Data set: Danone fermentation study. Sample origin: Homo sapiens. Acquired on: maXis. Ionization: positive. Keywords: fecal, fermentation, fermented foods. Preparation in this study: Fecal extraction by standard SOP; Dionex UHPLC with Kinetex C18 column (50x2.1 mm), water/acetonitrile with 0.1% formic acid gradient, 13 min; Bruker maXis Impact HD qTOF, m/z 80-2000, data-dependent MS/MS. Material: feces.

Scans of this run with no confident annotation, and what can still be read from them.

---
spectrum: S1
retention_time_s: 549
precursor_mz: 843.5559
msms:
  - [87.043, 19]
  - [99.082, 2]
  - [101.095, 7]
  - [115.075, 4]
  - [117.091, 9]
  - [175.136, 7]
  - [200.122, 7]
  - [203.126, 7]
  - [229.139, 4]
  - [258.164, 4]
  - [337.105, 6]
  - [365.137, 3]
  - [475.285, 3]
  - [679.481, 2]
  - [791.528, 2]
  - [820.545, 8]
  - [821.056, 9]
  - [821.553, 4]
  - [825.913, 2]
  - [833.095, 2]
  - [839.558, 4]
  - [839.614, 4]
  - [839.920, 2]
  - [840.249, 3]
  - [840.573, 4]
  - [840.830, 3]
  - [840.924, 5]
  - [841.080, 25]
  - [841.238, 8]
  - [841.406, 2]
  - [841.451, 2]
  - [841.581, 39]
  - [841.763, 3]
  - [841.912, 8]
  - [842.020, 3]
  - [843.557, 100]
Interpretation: By mass alone: 117.091 C6H13O2+, 115.075 C6H11O2+, 87.043 C4H7O2+.

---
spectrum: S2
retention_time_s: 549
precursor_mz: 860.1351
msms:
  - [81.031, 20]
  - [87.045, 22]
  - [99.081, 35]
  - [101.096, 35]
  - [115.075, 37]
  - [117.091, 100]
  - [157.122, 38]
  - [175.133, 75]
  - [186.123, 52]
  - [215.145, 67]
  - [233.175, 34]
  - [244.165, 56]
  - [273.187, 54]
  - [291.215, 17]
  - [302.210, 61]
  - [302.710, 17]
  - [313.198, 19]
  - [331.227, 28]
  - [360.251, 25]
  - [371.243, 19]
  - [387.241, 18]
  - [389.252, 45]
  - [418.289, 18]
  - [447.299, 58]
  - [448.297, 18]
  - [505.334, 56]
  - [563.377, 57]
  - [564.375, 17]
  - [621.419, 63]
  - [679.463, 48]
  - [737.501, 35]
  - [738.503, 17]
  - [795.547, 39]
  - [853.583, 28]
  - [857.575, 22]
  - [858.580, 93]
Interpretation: By mass alone: 157.122 C9H17O2+, 117.091 C6H13O2+, 99.081 C6H11O+, 87.045 C4H7O2+.

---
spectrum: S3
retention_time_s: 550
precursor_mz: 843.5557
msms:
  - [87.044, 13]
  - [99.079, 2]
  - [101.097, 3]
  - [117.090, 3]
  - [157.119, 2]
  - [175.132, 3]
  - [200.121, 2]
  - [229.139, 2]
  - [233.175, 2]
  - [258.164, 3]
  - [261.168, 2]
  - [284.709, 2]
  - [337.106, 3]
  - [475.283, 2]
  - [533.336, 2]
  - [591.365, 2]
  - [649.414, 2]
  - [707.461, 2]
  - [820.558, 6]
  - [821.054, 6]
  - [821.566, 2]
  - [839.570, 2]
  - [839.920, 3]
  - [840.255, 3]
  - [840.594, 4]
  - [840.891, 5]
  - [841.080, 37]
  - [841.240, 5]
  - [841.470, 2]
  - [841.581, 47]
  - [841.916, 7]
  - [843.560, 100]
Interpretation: By mass alone: 101.097 C6H13O+, 87.044 C4H7O2+.

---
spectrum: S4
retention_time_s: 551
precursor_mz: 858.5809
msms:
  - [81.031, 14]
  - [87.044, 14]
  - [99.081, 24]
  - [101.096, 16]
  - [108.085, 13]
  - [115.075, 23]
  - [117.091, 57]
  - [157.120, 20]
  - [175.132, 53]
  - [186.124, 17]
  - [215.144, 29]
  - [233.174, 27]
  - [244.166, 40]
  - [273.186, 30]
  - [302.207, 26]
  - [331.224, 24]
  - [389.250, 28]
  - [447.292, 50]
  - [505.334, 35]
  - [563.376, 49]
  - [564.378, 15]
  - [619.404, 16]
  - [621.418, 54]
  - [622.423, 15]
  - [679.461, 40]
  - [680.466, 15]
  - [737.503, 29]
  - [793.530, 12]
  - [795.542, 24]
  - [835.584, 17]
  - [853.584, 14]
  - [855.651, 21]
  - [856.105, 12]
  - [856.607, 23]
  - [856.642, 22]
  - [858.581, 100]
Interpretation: By mass alone: 115.075 C6H11O2+, 101.096 C6H13O+, 99.081 C6H11O+, 87.044 C4H7O2+.

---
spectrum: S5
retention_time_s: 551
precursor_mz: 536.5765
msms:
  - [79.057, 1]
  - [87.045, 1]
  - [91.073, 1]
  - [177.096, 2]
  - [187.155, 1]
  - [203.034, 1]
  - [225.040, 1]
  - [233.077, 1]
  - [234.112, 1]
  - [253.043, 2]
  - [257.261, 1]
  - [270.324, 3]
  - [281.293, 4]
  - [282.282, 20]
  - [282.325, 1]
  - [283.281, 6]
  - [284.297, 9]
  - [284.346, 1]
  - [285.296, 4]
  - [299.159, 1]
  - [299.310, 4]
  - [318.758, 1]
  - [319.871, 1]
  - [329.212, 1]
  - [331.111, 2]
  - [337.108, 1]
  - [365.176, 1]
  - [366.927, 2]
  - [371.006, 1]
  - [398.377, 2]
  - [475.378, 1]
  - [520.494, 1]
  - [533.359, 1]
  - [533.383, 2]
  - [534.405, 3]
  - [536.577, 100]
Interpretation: Ion formula probably C36H74NO+. A better scan would help confirm this.

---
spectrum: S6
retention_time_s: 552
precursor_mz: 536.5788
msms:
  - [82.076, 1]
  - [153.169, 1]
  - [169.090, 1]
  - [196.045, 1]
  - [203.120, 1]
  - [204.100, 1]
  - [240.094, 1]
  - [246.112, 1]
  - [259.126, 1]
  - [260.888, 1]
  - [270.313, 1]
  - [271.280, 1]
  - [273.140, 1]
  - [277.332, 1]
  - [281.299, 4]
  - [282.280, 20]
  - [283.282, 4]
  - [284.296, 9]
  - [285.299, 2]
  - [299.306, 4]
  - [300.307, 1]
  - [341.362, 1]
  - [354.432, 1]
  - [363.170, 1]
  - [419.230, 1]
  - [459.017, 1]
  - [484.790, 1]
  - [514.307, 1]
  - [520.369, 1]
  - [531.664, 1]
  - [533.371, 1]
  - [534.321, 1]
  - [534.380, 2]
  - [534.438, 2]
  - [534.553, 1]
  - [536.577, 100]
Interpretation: Ion formula probably C36H74NO+. A better scan would help confirm this.

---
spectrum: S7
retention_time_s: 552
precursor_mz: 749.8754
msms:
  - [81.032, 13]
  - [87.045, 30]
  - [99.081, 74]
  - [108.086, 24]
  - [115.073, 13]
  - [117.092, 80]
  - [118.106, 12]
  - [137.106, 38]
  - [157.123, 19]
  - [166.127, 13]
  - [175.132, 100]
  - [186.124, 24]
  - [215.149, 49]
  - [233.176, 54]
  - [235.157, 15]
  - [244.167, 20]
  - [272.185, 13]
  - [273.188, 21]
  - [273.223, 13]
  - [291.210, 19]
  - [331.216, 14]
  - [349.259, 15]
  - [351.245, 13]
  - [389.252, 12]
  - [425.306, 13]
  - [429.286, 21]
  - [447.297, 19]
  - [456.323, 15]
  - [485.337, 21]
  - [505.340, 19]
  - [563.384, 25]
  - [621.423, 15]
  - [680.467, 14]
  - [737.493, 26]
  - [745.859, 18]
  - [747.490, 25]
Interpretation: By mass alone: 137.106 C8H13N2+, 99.081 C6H11O+.

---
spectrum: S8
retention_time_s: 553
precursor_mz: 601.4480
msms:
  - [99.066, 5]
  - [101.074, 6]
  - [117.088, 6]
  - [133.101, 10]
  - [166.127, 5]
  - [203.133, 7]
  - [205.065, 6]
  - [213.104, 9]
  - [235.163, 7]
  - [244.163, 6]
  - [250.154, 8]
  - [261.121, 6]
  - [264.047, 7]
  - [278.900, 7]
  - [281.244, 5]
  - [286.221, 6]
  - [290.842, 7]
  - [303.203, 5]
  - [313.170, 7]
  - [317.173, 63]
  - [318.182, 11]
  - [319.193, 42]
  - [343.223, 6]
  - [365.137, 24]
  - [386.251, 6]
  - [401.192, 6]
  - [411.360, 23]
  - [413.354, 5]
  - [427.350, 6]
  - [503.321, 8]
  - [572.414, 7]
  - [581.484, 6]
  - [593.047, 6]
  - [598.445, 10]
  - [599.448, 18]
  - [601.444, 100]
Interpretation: Ion formula probably C37H61O6+. A better scan would help confirm this.

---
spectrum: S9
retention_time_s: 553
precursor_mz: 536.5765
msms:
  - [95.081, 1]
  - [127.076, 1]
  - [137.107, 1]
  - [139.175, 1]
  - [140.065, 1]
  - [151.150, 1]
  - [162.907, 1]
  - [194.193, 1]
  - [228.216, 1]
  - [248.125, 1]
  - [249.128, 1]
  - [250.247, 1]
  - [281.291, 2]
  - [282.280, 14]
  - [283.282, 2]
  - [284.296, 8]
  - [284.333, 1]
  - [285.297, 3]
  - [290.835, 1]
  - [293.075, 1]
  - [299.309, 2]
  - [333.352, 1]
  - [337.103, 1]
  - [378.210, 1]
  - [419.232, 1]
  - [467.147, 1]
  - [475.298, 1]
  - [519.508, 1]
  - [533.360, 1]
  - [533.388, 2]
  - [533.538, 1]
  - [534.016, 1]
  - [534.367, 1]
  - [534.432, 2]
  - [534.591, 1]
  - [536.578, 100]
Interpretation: Likely formula C36H73NO ([M+H]+, ion C36H74NO+).

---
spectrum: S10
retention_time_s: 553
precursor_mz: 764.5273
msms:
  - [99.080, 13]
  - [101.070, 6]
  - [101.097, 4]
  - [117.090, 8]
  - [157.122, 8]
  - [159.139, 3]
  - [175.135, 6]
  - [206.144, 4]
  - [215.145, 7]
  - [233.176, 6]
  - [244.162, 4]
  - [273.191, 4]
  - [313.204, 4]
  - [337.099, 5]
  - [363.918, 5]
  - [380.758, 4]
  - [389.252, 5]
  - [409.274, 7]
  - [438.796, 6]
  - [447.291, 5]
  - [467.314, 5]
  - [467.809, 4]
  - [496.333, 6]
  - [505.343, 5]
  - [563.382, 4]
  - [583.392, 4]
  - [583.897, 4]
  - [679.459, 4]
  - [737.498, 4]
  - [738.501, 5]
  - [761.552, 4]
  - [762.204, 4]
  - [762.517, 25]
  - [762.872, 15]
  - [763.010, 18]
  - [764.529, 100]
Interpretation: By mass alone: 101.097 C6H13O+, 101.070 C4H9N2O+, 99.080 C6H11O+.

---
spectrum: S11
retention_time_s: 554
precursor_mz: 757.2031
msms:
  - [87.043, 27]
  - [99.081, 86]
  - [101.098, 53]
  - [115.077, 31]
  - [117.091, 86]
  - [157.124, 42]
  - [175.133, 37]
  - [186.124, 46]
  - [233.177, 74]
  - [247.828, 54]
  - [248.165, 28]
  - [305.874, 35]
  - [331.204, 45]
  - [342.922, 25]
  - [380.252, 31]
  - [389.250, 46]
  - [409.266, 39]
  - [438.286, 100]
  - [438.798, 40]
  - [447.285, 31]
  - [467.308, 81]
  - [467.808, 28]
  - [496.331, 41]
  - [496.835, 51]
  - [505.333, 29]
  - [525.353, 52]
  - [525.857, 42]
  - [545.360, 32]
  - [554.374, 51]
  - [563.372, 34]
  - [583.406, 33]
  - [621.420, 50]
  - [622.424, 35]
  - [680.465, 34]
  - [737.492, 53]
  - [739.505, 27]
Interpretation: By mass alone: 117.091 C6H13O2+, 99.081 C6H11O+, 87.043 C4H7O2+.

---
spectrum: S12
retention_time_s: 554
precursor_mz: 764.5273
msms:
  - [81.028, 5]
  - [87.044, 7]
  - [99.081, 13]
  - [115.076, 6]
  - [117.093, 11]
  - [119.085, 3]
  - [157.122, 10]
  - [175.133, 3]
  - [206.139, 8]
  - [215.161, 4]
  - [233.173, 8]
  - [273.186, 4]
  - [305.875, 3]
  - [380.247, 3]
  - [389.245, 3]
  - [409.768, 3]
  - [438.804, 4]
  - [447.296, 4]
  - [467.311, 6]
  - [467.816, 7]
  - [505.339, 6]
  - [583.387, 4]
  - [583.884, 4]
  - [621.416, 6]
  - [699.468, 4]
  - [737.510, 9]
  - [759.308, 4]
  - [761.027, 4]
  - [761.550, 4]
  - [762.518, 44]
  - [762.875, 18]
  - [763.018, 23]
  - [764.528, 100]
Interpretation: By mass alone: 157.122 C9H17O2+, 119.085 C9H11+, 99.081 C6H11O+, 87.044 C4H7O2+.

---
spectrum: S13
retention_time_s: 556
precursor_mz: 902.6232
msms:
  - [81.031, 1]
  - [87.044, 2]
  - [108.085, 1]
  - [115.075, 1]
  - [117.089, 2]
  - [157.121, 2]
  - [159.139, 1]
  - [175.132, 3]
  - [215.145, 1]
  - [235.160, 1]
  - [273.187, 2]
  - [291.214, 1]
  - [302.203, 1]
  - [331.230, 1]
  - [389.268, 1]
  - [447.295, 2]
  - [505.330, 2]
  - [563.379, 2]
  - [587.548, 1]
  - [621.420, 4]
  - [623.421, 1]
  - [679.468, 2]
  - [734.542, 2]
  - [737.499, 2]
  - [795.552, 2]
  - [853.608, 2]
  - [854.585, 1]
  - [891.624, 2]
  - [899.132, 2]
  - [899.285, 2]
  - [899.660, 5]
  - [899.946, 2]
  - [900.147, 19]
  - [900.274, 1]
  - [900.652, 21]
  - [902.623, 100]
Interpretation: By mass alone: 115.075 C6H11O2+, 87.044 C4H7O2+.

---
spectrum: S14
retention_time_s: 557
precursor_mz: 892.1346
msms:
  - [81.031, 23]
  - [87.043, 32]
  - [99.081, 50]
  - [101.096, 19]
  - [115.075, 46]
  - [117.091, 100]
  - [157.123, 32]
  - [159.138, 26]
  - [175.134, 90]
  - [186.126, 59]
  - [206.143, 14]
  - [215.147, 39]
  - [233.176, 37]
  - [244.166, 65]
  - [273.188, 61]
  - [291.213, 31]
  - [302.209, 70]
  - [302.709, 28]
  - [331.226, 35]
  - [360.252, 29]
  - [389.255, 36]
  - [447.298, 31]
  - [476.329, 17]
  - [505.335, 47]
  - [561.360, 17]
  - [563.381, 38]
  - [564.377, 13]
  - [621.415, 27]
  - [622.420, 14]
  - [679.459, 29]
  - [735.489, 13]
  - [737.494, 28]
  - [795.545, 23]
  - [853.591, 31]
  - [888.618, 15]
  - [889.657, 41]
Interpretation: By mass alone: 159.138 C9H19O2+, 99.081 C6H11O+.

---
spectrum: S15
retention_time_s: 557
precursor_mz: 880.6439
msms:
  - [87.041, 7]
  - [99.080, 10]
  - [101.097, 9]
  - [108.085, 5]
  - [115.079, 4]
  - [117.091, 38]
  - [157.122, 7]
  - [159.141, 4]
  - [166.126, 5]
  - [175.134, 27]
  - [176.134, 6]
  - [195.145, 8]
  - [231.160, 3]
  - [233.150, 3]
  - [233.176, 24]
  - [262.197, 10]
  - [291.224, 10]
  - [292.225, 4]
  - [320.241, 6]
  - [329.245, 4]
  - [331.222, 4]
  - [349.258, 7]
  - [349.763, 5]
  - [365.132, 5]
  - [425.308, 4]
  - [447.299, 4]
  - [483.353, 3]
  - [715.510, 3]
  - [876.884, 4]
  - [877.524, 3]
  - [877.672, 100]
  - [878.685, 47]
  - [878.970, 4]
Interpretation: By mass alone: 117.091 C6H13O2+, 99.080 C6H11O+.

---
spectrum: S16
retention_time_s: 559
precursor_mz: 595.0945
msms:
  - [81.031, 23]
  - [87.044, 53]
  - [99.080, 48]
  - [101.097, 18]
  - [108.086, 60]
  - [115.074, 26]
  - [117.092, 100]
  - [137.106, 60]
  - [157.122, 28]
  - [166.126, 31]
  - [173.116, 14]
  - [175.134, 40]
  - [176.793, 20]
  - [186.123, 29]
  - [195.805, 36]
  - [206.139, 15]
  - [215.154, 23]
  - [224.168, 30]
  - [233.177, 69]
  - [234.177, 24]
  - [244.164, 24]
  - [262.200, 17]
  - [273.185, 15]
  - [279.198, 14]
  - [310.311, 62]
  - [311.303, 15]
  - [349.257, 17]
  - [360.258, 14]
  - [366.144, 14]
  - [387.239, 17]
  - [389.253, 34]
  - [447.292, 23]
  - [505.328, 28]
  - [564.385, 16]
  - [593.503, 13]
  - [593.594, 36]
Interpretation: By mass alone: 99.080 C6H11O+, 87.044 C4H7O2+.
